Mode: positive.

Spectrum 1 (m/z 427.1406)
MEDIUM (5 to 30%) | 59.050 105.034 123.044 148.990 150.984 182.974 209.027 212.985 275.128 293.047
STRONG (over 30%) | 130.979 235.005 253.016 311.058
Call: Low-mass fragments fit 123.044 C7H7O2+, 59.050 C3H7O+. tR 4.3 min.

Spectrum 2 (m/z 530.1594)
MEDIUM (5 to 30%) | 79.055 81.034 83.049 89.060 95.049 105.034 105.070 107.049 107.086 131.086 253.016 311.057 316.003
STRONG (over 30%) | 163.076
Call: Tentative formulas, best first: C33H24NO6+ 0.59; C25H28N3O8S+ 0.21. Assuming C33H24NO6+: assigned ions: 163.076 C10H11O2+, 131.086 C10H11+, 107.086 C8H11+, 107.049 C7H7O+, 105.070 C8H9+, 105.034 C7H5O+, 95.049 C6H7O+, 83.049 C5H7O+, 81.034 C5H5O+, 79.055 C6H7+. tR 4.3 min.

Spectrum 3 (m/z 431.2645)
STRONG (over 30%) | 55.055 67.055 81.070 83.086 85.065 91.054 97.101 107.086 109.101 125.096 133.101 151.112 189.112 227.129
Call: Ion C22H39O8+, likely [M+H]+ of C22H38O8; structure open. Confidence 0.82. tR 4.3 min.
Peaks: 227.129 = C12H19O4+ | 189.112 = C9H17O4+ | 151.112 = C10H15O+ | 133.101 = C10H13+ | 125.096 = C8H13O+ | 109.101 = C8H13+ | 107.086 = C8H11+ | 97.101 = C7H13+ | 91.054 = C7H7+ | 85.065 = C5H9O+ | 83.086 = C6H11+ | 81.070 = C6H9+ | 67.055 = C5H7+ | 55.055 = C4H7+

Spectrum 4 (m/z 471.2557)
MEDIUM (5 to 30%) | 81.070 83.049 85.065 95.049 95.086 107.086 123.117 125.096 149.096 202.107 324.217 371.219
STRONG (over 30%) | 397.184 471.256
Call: Tentative composition C20H35N6O7+. This spectrum alone may not be enough to confirm it. Confidence 0.53. tR 4.3 min.
Peaks: 471.256 = C20H35N6O7+ (precursor) | 397.184 = C16H25N6O6+ loss of C4H10O | 202.107 = C9H16NO4+ | 149.096 = C10H13O+ | 125.096 = C8H13O+ | 123.117 = C9H15+ | 107.086 = C8H11+ | 95.086 = C7H11+ | 95.049 = C6H7O+ | 85.065 = C5H9O+ | 83.049 = C5H7O+ | 81.070 = C6H9+

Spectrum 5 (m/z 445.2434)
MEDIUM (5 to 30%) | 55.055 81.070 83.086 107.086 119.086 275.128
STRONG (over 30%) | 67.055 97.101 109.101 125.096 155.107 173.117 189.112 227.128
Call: Ion C22H37O9+, likely [M+H]+ of C22H36O9; structure open. Confidence 0.72. tR 4.3 min.
Peaks: 227.128 = C12H19O4+ | 189.112 = C9H17O4+ | 173.117 = C9H17O3+ | 155.107 = C9H15O2+ | 125.096 = C8H13O+ | 119.086 = C9H11+ | 109.101 = C8H13+ | 107.086 = C8H11+ | 97.101 = C7H13+ | 83.086 = C6H11+ | 81.070 = C6H9+ | 67.055 = C5H7+ | 55.055 = C4H7+

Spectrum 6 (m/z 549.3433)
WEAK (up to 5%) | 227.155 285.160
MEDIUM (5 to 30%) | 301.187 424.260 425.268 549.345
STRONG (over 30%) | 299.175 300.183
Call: Tentative formulas, best first: C32H45N4O4+ 0.13. tR 4.3 min.

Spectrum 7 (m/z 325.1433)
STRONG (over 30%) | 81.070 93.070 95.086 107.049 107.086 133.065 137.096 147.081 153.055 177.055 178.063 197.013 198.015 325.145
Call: Tentative composition C20H21O4+. Confidence 0.81. tR 4.3 min.
Peaks: 325.145 = C20H21O4+ (precursor) | 178.063 = C10H10O3+• | 177.055 = C10H9O3+ | 153.055 = C8H9O3+ | 147.081 = C10H11O+ | 137.096 = C9H13O+ | 133.065 = C9H9O+ | 107.086 = C8H11+ | 107.049 = C7H7O+ | 95.086 = C7H11+ | 93.070 = C7H9+ | 81.070 = C6H9+

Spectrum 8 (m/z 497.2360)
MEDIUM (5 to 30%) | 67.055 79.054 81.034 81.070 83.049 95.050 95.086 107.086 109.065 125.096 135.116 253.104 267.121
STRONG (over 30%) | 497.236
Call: Low-mass fragments fit 135.116 C10H15+, 125.096 C8H13O+, 107.086 C8H11+, 95.086 C7H11+, 95.050 C6H7O+, 83.049 C5H7O+, 81.070 C6H9+, 81.034 C5H5O+, 79.054 C6H7+, 67.055 C5H7+. tR 4.3 min.

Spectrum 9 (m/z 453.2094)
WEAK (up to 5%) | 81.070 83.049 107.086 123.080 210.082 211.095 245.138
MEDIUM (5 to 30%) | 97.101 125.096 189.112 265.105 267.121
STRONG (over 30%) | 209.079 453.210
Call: Ion C21H34NaO9+, likely [M+Na]+ of C21H34O9; structure open. Confidence 0.89. tR 4.3 min.
Peaks: 453.210 = C21H34NaO9+ (precursor) | 267.121 = C12H20NaO5+ | 265.105 = C12H18NaO5+ | 245.138 = C12H21O5+ | 209.079 = C9H14NaO4+ | 189.112 = C9H17O4+ | 125.096 = C8H13O+ | 97.101 = C7H13+

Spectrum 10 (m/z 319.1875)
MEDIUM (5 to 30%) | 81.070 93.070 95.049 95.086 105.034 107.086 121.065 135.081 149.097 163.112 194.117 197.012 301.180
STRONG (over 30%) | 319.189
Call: Low-mass fragments fit 163.112 C11H15O+, 149.097 C10H13O+, 135.081 C9H11O+, 121.065 C8H9O+, 107.086 C8H11+, 95.086 C7H11+, 95.049 C6H7O+, 93.070 C7H9+, 81.070 C6H9+. tR 4.3 min.

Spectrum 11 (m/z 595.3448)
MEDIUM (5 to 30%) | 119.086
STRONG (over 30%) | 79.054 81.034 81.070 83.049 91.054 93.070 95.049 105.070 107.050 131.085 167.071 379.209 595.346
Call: Tentative formulas, best first: C30H52NaO10+ 0.29. Low-mass fragments fit 131.085 C10H11+, 119.086 C9H11+, 107.050 C7H7O+, 105.070 C8H9+, 95.049 C6H7O+, 93.070 C7H9+, 91.054 C7H7+, 83.049 C5H7O+, 81.070 C6H9+, 81.034 C5H5O+, 79.054 C6H7+. tR 4.3 min.

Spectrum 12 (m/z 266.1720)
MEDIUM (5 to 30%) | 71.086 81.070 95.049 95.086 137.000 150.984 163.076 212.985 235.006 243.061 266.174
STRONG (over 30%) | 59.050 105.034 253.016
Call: Low-mass fragments fit 95.086 C7H11+, 81.070 C6H9+, 71.086 C5H11+, 59.050 C3H7O+. tR 4.3 min.

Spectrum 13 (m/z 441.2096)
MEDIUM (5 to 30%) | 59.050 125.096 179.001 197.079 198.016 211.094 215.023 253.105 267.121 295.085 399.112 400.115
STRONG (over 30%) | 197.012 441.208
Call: Tentative composition C20H34NaO9+. tR 4.3 min.

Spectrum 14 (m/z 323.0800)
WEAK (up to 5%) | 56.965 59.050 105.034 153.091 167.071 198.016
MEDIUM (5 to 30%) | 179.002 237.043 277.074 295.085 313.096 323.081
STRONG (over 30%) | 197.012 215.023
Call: Reads as metal adduct ion. Confidence 0.71. tR 4.3 min.

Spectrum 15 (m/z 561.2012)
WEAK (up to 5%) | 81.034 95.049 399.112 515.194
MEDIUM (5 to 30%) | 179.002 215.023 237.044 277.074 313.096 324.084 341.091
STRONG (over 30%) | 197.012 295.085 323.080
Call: Tentative formulas, best first: C26H33N4O8S+ 0.14. tR 4.3 min.

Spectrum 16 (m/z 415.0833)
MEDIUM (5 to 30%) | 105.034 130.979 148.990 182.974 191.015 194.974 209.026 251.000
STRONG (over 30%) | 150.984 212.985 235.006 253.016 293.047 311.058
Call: Likely iron adduct ion: FeC17H26NO5Cl+. Confidence 0.63. tR 4.3 min.

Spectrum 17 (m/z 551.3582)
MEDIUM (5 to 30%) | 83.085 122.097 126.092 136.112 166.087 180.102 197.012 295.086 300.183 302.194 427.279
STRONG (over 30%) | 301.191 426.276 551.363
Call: Tentative composition C32H47N4O4+. Confidence 0.50. tR 4.3 min.
Peaks: 551.363 = C32H47N4O4+ (precursor) | 426.276 = C25H36N3O3+ | 301.191 = C18H25N2O2+ | 295.086 = C20H11N2O+ | 180.102 = C10H14NO2+ | 166.087 = C9H12NO2+ | 136.112 = C9H14N+ | 126.092 = C7H12NO+ | 122.097 = C8H12N+ | 83.085 = C6H11+

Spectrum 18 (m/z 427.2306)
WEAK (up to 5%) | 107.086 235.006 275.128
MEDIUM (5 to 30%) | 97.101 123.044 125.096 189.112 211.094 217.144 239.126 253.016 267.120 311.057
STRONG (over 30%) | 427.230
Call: Tentative composition C20H36NaO8+. tR 4.3 min.
Peaks: 427.230 = C20H36NaO8+ (precursor) | 267.120 = C12H20NaO5+ | 239.126 = C11H20NaO4+ | 217.144 = C11H21O4+ | 211.094 = C9H16NaO4+ | 189.112 = C9H17O4+ | 125.096 = C8H13O+ | 123.044 = C7H7O2+ | 107.086 = C8H11+ | 97.101 = C7H13+

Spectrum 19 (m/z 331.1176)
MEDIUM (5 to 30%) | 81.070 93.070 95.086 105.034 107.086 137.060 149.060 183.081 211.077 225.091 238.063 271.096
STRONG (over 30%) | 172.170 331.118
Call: Tentative composition C18H19O6+. This scan alone may not settle the call. Confidence 0.70. tR 4.4 min.
Peaks: 331.118 = C18H19O6+ (precursor) | 271.096 = C16H15O4+ loss of C2H4O2 | 238.063 = C15H10O3+• | 225.091 = C15H13O2+ | 211.077 = C14H11O2+ | 183.081 = C13H11O+ | 149.060 = C9H9O2+ | 137.060 = C8H9O2+ | 107.086 = C8H11+ | 105.034 = C7H5O+ | 95.086 = C7H11+ | 93.070 = C7H9+ | 81.070 = C6H9+

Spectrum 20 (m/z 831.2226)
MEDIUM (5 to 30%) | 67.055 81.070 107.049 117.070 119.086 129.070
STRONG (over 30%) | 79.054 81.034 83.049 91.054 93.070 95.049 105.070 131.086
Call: Low-mass fragments fit 131.086 C10H11+, 129.070 C10H9+, 119.086 C9H11+, 117.070 C9H9+, 107.049 C7H7O+, 105.070 C8H9+, 95.049 C6H7O+, 93.070 C7H9+, 91.054 C7H7+, 83.049 C5H7O+, 81.070 C6H9+, 81.034 C5H5O+, 79.054 C6H7+, 67.055 C5H7+. tR 4.4 min.

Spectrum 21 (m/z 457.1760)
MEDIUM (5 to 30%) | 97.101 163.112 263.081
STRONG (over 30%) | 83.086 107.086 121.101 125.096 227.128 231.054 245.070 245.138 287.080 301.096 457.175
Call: Low-mass fragments fit 163.112 C11H15O+, 125.096 C8H13O+, 121.101 C9H13+, 107.086 C8H11+, 97.101 C7H13+, 83.086 C6H11+. tR 4.4 min.

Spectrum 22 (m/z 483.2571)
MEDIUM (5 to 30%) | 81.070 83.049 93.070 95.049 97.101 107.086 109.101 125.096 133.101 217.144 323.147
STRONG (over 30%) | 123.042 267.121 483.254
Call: Low-mass fragments fit 133.101 C10H13+, 125.096 C8H13O+, 109.101 C8H13+, 107.086 C8H11+, 97.101 C7H13+, 95.049 C6H7O+, 93.070 C7H9+, 83.049 C5H7O+, 81.070 C6H9+. tR 4.4 min.

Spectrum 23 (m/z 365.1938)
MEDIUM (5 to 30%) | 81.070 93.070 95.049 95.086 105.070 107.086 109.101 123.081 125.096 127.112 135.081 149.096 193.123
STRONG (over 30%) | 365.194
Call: Tentative composition C18H30NaO6+. Confidence 0.85. tR 4.4 min.
Peaks: 365.194 = C18H30NaO6+ (precursor) | 193.123 = C12H17O2+ | 149.096 = C10H13O+ | 135.081 = C9H11O+ | 127.112 = C8H15O+ | 125.096 = C8H13O+ | 123.081 = C8H11O+ | 109.101 = C8H13+ | 107.086 = C8H11+ | 105.070 = C8H9+ | 95.086 = C7H11+ | 95.049 = C6H7O+ | 93.070 = C7H9+ | 81.070 = C6H9+

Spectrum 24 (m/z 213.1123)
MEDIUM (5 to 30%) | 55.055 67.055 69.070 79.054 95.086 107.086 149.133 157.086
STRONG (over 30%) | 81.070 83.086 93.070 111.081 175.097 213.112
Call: Ion C11H17O4+, likely [M+H]+ of C11H16O4; structure open. Confidence 0.74. tR 4.4 min.
Peaks: 213.112 = C11H17O4+ (precursor) | 175.097 = C8H15O4+ loss of C3H2 | 157.086 = C8H13O3+ loss of C3H4O | 111.081 = C7H11O+ | 107.086 = C8H11+ | 95.086 = C7H11+ | 93.070 = C7H9+ | 83.086 = C6H11+ | 81.070 = C6H9+ | 79.054 = C6H7+ | 69.070 = C5H9+ | 67.055 = C5H7+ | 55.055 = C4H7+
Candidates, with the chance of each: 8-oxo-8-prop-2-ynoxyoctanoic acid, C#CCOC(=O)CCCCCCC(=O)O as [M+H]+: 0.25 | 8-(oxiran-2-ylmethoxy)-8-oxooctanoic acid, O=C(O)CCCCCCC(=O)OCC1CO1 as [M+H-H2O]+: 0.07 | none of these: 0.68

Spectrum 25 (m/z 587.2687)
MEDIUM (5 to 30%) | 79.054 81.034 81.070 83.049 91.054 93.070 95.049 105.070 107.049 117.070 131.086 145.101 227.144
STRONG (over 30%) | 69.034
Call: Ion C28H43O13+, likely [M+H]+ of C28H42O13; structure open. Confidence 0.86. tR 4.4 min.
Peaks: 227.144 = C16H19O+ | 145.101 = C11H13+ | 131.086 = C10H11+ | 117.070 = C9H9+ | 107.049 = C7H7O+ | 105.070 = C8H9+ | 95.049 = C6H7O+ | 93.070 = C7H9+ | 91.054 = C7H7+ | 83.049 = C5H7O+ | 81.070 = C6H9+ | 81.034 = C5H5O+ | 79.054 = C6H7+ | 69.034 = C4H5O+

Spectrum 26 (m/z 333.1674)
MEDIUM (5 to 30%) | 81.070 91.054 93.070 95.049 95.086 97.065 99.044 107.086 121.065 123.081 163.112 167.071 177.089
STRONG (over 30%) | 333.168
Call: Tentative composition C17H26NaO5+. Confidence 0.61. tR 4.4 min.
Peaks: 333.168 = C17H26NaO5+ (precursor) | 177.089 = C9H14NaO2+ | 167.071 = C9H11O3+ | 163.112 = C11H15O+ | 123.081 = C8H11O+ | 121.065 = C8H9O+ | 107.086 = C8H11+ | 99.044 = C5H7O2+ | 97.065 = C6H9O+ | 95.086 = C7H11+ | 95.049 = C6H7O+ | 93.070 = C7H9+ | 91.054 = C7H7+ | 81.070 = C6H9+

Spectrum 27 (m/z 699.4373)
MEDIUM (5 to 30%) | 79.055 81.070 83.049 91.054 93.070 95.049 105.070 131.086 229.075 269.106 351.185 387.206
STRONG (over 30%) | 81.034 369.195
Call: Low-mass fragments fit 131.086 C10H11+, 105.070 C8H9+, 95.049 C6H7O+, 93.070 C7H9+, 91.054 C7H7+, 83.049 C5H7O+, 81.070 C6H9+, 81.034 C5H5O+, 79.055 C6H7+. tR 4.4 min.

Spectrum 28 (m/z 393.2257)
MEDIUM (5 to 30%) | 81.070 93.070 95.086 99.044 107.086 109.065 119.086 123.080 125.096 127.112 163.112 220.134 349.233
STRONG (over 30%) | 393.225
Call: Tentative composition C20H34NaO6+. This ion alone may not settle the call. Confidence 0.89. tR 4.4 min.
Peaks: 393.225 = C20H34NaO6+ (precursor) | 163.112 = C11H15O+ | 127.112 = C8H15O+ | 125.096 = C8H13O+ | 123.080 = C8H11O+ | 119.086 = C9H11+ | 109.065 = C7H9O+ | 107.086 = C8H11+ | 99.044 = C5H7O2+ | 95.086 = C7H11+ | 93.070 = C7H9+ | 81.070 = C6H9+

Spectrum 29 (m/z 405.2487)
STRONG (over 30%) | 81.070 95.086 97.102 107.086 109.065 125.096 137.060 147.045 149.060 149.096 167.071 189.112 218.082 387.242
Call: Tentative composition C20H37O8+. tR 4.4 min.
Peaks: 189.112 = C9H17O4+ | 167.071 = C9H11O3+ | 149.096 = C10H13O+ | 149.060 = C9H9O2+ | 147.045 = C9H7O2+ | 137.060 = C8H9O2+ | 125.096 = C8H13O+ | 109.065 = C7H9O+ | 107.086 = C8H11+ | 97.102 = C7H13+ | 95.086 = C7H11+ | 81.070 = C6H9+

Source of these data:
Sample origin: Homo sapiens
Instrument: Q Exactive
Preparation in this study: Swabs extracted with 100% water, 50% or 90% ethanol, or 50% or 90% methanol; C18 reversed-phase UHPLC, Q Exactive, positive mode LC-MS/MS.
Method: C18 RP-UHPLC Q Exactive positive
Material: feces
Swab type: S2
Extract: 90% methanol
Study: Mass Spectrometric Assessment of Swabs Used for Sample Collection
Keywords: Swab, metabolomics, GNPS, feces
